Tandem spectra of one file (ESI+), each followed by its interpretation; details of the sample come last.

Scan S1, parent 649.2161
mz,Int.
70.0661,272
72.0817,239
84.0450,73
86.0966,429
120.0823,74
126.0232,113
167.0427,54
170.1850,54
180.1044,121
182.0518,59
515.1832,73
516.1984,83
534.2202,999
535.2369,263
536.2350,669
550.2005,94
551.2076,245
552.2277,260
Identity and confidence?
Fragments with one fitting formula: 86.0966 C5H12N+, 84.0450 C4H6NO+, 72.0817 C4H10N+, 70.0661 C4H8N+. Possible markers: 86.0966 (leucine or isoleucine immonium), 70.0661 (proline immonium). Formula: undetermined. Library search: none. Retention time: 3.3 min.

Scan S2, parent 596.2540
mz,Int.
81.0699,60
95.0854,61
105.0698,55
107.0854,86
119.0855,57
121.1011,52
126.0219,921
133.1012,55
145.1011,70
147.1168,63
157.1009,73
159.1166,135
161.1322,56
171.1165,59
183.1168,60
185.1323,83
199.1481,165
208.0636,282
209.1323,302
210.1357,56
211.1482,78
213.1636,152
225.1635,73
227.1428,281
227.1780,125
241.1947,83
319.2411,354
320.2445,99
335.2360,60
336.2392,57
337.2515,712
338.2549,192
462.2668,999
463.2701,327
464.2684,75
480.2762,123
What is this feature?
Tentatively 3-Sulfocholyltaurine, CC(CCC(=O)NCCS(=O)(=O)O)C1CCC2C3C(O)CC4CC(OS(=O)(=O)O)CCC4(C)C3CC(O)C12C or a related isomer (C26H45NO10S2, [M+H]+). Confidence 0.52. Retention time: 3.3 min.
Ranked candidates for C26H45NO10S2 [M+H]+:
3-Sulfocholyltaurine, CC(CCC(=O)NCCS(=O)(=O)O)C1CCC2C3C(O)CC4CC(OS(=O)(=O)O)CCC4(C)C3CC(O)C12C (40%)
CC(CCC(=O)NCCS(=O)(=O)O)C1CCC2C3C(OS(=O)(=O)O)CC4CC(O)CCC4(C)C3CC(O)C12C (13%)
CC(CCC(=O)NCCS(=O)(=O)O)C1CCC2C3C(OS(=O)(=O)O)C(O)C4CC(O)CCC4(C)C3CCC12C (6%)
something else (41%)
Assigned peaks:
m/z 81.0699 C6H9+
m/z 95.0854 C7H11+
m/z 105.0698 C8H9+
m/z 107.0854 C8H11+
m/z 119.0855 C9H11+
m/z 121.1011 C9H13+
m/z 126.0219 C2H8NO3S+
m/z 133.1012 C10H13+
m/z 145.1011 C11H13+
m/z 147.1168 C11H15+
m/z 157.1009 C12H13+
m/z 159.1166 C12H15+
m/z 161.1322 C12H17+
m/z 171.1165 C13H15+
m/z 183.1168 C14H15+
m/z 185.1323 C14H17+
m/z 199.1481 C15H19+
m/z 208.0636 C7H14NO4S+
m/z 209.1323 C16H17+
m/z 211.1482 C16H19+
m/z 213.1636 C16H21+
m/z 225.1635 C17H21+
m/z 227.1428 C16H19O+
m/z 227.1780 C17H23+
m/z 241.1947 C18H25+
m/z 319.2411 C24H31+
m/z 335.2360 C24H31O+
m/z 337.2515 C24H33O+
m/z 462.2668 C22H40NO9+

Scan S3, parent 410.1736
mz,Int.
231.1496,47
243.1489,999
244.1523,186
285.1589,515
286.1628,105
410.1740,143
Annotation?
Ion formula probably C19H28N3O5S+. Confidence 0.58. Retention time: 3.2 min.
Assigned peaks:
m/z 231.1496 C14H19N2O+
m/z 243.1489 C15H19N2O+
m/z 285.1589 C17H21N2O2+
m/z 410.1740 C19H28N3O5S+ (precursor)

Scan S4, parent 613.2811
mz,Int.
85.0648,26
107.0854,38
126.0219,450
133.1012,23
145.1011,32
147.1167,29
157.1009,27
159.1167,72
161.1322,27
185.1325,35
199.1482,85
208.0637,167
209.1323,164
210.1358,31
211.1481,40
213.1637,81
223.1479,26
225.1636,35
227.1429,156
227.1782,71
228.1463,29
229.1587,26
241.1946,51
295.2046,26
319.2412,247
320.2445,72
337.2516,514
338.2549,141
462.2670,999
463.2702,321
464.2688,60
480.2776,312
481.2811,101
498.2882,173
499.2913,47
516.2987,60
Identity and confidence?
Tentatively 3-Sulfocholyltaurine, CC(CCC(=O)NCCS(=O)(=O)O)C1CCC2C3C(O)CC4CC(OS(=O)(=O)O)CCC4(C)C3CC(O)C12C or a related isomer (C26H45NO10S2, [M+NH4]+). Confidence 0.52. Retention time: 3.3 min.
Ranked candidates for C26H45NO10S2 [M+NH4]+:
3-Sulfocholyltaurine, CC(CCC(=O)NCCS(=O)(=O)O)C1CCC2C3C(O)CC4CC(OS(=O)(=O)O)CCC4(C)C3CC(O)C12C (28%)
CC(CCC(=O)NCCS(=O)(=O)O)C1CCC2C3C(OS(=O)(=O)O)CC4CC(O)CCC4(C)C3CC(O)C12C (14%)
CC(CCC(=O)NCCS(=O)(=O)O)C1CCC2C3C(O)CC4CC(O)CCC4(C)C3CC(OS(=O)(=O)O)C12C (in silico) (3%)
something else (55%)
Assigned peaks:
m/z 126.0219 C2H8NO3S+
m/z 159.1167 C12H15+
m/z 199.1482 C15H19+
m/z 208.0637 C7H14NO4S+
m/z 213.1637 C16H21+
m/z 227.1429 C16H19O+
m/z 227.1782 C17H23+
m/z 241.1946 C18H25+
m/z 462.2670 C22H40NO9+
m/z 480.2776 C22H42NO10+
m/z 516.2987 C26H46NO7S+

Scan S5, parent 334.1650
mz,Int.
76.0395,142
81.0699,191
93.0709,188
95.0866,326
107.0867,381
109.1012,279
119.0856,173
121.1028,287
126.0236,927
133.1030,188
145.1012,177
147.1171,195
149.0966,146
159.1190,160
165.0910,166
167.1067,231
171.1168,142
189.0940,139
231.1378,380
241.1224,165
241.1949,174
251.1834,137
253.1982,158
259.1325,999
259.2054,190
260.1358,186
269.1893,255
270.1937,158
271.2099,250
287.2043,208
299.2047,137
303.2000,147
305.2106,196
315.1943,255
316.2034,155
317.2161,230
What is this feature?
Ion formula probably C18H24NO5+. A better scan would help confirm this. Some main peaks are unassigned, so the spectrum may be mixed. Retention time: 3.3 min.

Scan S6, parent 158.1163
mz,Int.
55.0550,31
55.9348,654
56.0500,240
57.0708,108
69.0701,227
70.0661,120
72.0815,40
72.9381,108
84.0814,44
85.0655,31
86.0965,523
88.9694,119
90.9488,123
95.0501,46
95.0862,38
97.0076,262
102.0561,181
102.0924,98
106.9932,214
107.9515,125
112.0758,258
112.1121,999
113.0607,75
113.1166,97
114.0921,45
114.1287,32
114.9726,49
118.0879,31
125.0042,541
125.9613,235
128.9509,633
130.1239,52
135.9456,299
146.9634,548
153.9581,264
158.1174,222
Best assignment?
C8H16NO2+; most likely C8H15NO2 as [M+H]+. No structure assigned. Some main peaks are unassigned, so the spectrum may be mixed. Retention time: 3.4 min.

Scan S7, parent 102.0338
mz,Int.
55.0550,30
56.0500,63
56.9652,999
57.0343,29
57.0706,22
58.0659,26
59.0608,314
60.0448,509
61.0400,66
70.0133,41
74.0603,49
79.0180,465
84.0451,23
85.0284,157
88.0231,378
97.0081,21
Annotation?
Formula: undetermined. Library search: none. Retention time: 3.4 min.

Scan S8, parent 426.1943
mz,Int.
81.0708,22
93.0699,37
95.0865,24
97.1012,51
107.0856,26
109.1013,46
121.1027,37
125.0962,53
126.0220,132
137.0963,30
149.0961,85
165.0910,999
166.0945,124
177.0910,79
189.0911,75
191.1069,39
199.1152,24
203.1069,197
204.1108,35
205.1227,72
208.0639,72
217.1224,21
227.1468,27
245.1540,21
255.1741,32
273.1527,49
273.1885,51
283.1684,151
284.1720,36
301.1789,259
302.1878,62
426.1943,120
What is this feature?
C21H32NO6S+; most likely C21H31NO6S as [M+H]+. No structure assigned. Confidence 0.83. Retention time: 3.4 min.
Assigned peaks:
m/z 97.1012 C7H13+
m/z 109.1013 C8H13+
m/z 125.0962 C8H13O+
m/z 126.0220 C2H8NO3S+
m/z 149.0961 C10H13O+
m/z 165.0910 C10H13O2+
m/z 177.0910 C11H13O2+
m/z 189.0911 C12H13O2+
m/z 203.1069 C13H15O2+
m/z 205.1227 C13H17O2+
m/z 208.0639 C7H14NO4S+
m/z 273.1527 C14H25O3S+
m/z 273.1885 C15H29O2S+
m/z 283.1684 C19H23O2+
m/z 301.1789 C19H25O3+
m/z 426.1943 C21H32NO6S+ (precursor)

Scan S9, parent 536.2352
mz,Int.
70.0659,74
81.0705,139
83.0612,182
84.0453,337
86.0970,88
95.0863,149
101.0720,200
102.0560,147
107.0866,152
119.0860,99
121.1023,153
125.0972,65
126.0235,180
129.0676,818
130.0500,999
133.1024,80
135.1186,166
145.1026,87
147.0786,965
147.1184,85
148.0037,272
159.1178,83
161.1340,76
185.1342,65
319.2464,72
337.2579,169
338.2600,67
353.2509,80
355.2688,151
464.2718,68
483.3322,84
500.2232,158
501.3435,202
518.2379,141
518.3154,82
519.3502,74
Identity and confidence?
Fragments with one fitting formula: 159.1178 C12H15+, 130.0500 C5H8NO3+, 125.0972 C8H13O+, 119.0860 C9H11+, 107.0866 C8H11+, 102.0560 C4H8NO2+, 101.0720 C4H9N2O+, 95.0863 C7H11+, 86.0970 C5H12N+, 84.0453 C4H6NO+, 83.0612 C4H7N2+, 81.0705 C6H9+, 70.0659 C4H8N+. Possible markers: 84.0453 (glutamate or glutamine fragment). Formula: undetermined. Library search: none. Retention time: 3.4 min.

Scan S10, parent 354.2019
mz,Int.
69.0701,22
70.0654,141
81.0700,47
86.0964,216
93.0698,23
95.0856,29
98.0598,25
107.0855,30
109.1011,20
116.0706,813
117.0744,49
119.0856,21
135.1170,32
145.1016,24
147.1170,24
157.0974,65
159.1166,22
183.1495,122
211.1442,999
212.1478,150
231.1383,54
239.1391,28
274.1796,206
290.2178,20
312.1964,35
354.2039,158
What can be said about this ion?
C17H28N3O5+; most likely C17H27N3O5 as [M+H]+. No structure assigned. Confidence 0.73. Retention time: 3.4 min.
Assigned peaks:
m/z 70.0654 C4H8N+
m/z 81.0700 C6H9+
m/z 86.0964 C5H12N+
m/z 116.0706 C5H10NO2+
m/z 157.0974 C7H13N2O2+
m/z 183.1495 C10H19N2O+
m/z 211.1442 C11H19N2O2+
m/z 231.1383 C15H19O2+
m/z 354.2039 C17H28N3O5+ (precursor)

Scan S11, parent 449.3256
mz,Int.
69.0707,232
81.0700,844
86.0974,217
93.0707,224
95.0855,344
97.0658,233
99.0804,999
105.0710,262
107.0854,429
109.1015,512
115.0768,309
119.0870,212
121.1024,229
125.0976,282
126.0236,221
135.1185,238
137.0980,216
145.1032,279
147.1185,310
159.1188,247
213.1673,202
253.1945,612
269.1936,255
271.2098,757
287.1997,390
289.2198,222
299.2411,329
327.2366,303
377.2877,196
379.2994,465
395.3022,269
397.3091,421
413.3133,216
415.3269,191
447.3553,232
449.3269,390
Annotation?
Fragments with one fitting formula: 109.1015 C8H13+, 107.0854 C8H11+, 105.0710 C8H9+, 97.0658 C6H9O+, 95.0855 C7H11+, 93.0707 C7H9+, 86.0974 C5H12N+, 81.0700 C6H9+, 69.0707 C5H9+. Possible markers: 86.0974 (leucine or isoleucine immonium). Formula: undetermined. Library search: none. Retention time: 3.4 min.

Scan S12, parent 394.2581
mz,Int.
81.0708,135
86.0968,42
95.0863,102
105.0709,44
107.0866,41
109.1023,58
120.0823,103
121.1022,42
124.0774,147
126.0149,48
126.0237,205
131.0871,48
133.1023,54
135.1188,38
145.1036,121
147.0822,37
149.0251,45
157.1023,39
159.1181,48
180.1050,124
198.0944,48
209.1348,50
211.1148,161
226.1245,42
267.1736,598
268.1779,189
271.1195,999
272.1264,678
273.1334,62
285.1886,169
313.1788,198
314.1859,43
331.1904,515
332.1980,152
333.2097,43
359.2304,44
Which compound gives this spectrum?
Ion formula C22H36NO5+; adduct and structure open. A better scan would help confirm this. Some main peaks are unassigned, so the spectrum may be mixed. Retention time: 3.3 min.

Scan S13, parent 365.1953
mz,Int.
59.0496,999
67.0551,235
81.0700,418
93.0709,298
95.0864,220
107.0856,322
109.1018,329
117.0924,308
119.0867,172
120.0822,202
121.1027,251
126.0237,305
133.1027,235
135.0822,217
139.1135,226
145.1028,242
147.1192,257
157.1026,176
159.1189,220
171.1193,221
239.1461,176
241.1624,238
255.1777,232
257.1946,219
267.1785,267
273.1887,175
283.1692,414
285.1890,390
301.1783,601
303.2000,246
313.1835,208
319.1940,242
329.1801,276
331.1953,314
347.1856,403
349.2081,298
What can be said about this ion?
Mass differences fit H2O to 347.1856, CH2O2 + H2O to 301.1783. Fragments with one fitting formula: 119.0867 C9H11+, 109.1018 C8H13+, 107.0856 C8H11+, 95.0864 C7H11+, 93.0709 C7H9+, 81.0700 C6H9+, 67.0551 C5H7+, 59.0496 C3H7O+. Formula: undetermined. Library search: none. Retention time: 3.2 min.

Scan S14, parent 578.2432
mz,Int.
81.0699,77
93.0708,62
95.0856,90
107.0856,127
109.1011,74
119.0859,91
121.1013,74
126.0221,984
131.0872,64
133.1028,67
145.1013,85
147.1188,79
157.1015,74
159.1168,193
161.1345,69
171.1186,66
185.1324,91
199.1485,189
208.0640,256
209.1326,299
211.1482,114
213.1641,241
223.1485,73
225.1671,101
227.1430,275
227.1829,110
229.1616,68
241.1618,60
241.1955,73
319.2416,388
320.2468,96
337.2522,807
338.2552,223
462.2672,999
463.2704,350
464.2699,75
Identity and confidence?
Tentatively 3-Sulfocholyltaurine, CC(CCC(=O)NCCS(=O)(=O)O)C1CCC2C3C(O)CC4CC(OS(=O)(=O)O)CCC4(C)C3CC(O)C12C or a related isomer (C26H45NO10S2, [M+H-H2O]+). Confidence 0.52. Retention time: 3.3 min.
Ranked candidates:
3-Sulfocholyltaurine, CC(CCC(=O)NCCS(=O)(=O)O)C1CCC2C3C(O)CC4CC(OS(=O)(=O)O)CCC4(C)C3CC(O)C12C as [M+H-H2O]+ (20%)
CC(CCC(=O)NCCS(=O)(=O)O)C1CCC2C3C(OS(=O)(=O)O)CC4CC(O)CCC4(C)C3CC(O)C12C as [M+H-H2O]+ (7%)
CC(CCC(=O)NCCS(=O)(=O)O)C1CCC2C3C(O)C=C4CC(OS(=O)(=O)O)CCC4(C)C3CCC12C as [M+H]+ (6%)
something else (67%)
Assigned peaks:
m/z 81.0699 C6H9+
m/z 93.0708 C7H9+
m/z 95.0856 C7H11+
m/z 107.0856 C8H11+
m/z 109.1011 C8H13+
m/z 119.0859 C9H11+
m/z 121.1013 C9H13+
m/z 126.0221 C2H8NO3S+
m/z 145.1013 C11H13+
m/z 157.1015 C12H13+
m/z 159.1168 C12H15+
m/z 185.1324 C14H17+
m/z 199.1485 C15H19+
m/z 208.0640 C7H14NO4S+
m/z 209.1326 C16H17+
m/z 211.1482 C16H19+
m/z 213.1641 C16H21+
m/z 223.1485 C17H19+
m/z 225.1671 C14H25S+
m/z 227.1430 C16H19O+
m/z 227.1829 C14H27S+
m/z 229.1616 C13H25OS+
m/z 241.1618 C14H25OS+
m/z 241.1955 C18H25+
m/z 319.2416 C24H31+
m/z 337.2522 C24H33O+
m/z 462.2672 C22H40NO9+

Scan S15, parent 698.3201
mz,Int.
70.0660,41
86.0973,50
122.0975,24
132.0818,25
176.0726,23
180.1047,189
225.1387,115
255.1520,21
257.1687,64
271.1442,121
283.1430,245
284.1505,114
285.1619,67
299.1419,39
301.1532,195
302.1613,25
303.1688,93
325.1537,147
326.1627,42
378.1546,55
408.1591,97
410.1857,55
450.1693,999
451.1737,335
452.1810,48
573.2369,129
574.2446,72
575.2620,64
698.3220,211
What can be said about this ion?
C35H48N5O8S+; most likely C35H47N5O8S as [M+H]+. No structure assigned. Confidence 0.84. Retention time: 3.2 min.
Assigned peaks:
m/z 70.0660 C4H8N+
m/z 86.0973 C5H12N+
m/z 180.1047 C7H18NO2S+
m/z 257.1687 C13H25N2OS+
m/z 408.1591 C19H26N3O5S+
m/z 450.1693 C21H28N3O6S+
m/z 573.2369 C28H37N4O7S+
m/z 698.3220 C35H48N5O8S+ (precursor)

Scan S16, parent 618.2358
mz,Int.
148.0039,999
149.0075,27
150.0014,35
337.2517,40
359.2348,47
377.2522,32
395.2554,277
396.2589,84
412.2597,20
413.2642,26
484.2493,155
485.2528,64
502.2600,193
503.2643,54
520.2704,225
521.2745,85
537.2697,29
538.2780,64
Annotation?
Tentatively 3-Sulfocholyltaurine, CC(CCC(=O)NCCS(=O)(=O)O)C1CCC2C3C(O)CC4CC(OS(=O)(=O)O)CCC4(C)C3CC(O)C12C or a related isomer (C26H45NO10S2, [M+Na]+). Class: Steroids and steroid derivatives. Confidence 0.52. Retention time: 3.3 min.
Ranked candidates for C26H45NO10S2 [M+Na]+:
3-Sulfocholyltaurine, CC(CCC(=O)NCCS(=O)(=O)O)C1CCC2C3C(O)CC4CC(OS(=O)(=O)O)CCC4(C)C3CC(O)C12C (14%)
CC(CCC(=O)NCCS(=O)(=O)O)C1CCC2C3C(OS(=O)(=O)O)CC4CC(O)CCC4(C)C3CC(O)C12C (9%)
CC(CCC(=O)NCCS(=O)(=O)O)C1CCC2C3C(OS(=O)(=O)O)C(O)C4CC(O)CCC4(C)C3CCC12C (7%)
something else (70%)
Assigned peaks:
m/z 520.2704 C26H43NNaO6S+
m/z 538.2780 C26H45NNaO7S+

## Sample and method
Source: Mus musculus
Acquired on: Q-Exactive
Preparation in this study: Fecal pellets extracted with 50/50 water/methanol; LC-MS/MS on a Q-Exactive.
Genotype: LDLR knockout
Dose: 8 weeks
Latitude and longitude as deposited: 32.84 N, 117.26 W
Extract: 50/50 water/methanol
Treatment: room air control
Cage: 3
Material: feces
Time: collection 15
Setting: On counter
Medium: high-fat diet
Dataset: Mouse Fecal Metabolites
Tags: Mouse, Fecal, Feces
Repository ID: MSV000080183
